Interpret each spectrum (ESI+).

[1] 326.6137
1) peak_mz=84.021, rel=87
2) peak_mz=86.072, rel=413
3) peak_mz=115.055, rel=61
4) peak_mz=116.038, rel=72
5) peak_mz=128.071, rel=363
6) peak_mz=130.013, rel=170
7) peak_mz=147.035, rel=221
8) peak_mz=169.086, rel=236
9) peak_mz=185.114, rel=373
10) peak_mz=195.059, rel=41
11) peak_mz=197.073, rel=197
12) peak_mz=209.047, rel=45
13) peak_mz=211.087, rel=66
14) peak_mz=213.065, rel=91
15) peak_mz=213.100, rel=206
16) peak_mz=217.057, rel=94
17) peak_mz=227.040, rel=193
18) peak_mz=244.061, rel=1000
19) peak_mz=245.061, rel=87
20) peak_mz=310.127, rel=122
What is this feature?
Small ions: 115.055 C9H7+. It comes off at 149 s.

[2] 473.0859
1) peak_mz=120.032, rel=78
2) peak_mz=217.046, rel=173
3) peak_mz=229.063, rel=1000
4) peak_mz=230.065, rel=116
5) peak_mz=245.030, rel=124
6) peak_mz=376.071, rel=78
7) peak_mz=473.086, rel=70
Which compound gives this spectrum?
Tentative formulas, best first: C18H21N2O11S+ 0.33. It comes off at 159 s.

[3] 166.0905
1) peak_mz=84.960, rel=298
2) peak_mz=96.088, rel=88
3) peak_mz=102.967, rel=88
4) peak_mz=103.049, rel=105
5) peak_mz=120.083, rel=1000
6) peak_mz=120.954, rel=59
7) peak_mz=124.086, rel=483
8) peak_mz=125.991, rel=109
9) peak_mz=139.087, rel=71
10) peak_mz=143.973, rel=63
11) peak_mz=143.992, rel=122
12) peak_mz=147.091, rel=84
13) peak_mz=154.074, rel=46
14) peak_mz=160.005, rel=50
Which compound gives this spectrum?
Unassigned. It comes off at 310 s.

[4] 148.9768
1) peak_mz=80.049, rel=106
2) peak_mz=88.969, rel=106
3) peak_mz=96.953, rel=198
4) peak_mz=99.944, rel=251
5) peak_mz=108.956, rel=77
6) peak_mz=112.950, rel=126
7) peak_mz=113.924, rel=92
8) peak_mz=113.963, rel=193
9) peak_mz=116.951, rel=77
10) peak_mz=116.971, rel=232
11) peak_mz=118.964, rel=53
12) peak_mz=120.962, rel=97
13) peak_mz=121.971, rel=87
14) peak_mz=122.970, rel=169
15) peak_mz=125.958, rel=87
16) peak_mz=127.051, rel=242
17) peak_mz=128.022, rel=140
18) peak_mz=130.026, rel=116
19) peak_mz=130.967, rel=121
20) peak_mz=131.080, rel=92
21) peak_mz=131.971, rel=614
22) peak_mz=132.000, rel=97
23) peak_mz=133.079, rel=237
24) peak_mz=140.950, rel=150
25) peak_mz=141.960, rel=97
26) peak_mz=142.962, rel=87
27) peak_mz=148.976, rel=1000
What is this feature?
Mass differences fit CH4O to 116.951. It comes off at 619 s.

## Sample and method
Study organism: Escherichia coli
MS platform: maXis 4G
Preparation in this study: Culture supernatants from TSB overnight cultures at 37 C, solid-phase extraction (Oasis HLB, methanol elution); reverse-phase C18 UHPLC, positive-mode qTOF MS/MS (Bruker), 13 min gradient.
Material: culture supernatant
Medium: tryptic soy broth
Extract: solid-phase extraction, methanol eluate
Project: AMG Bloom Attack
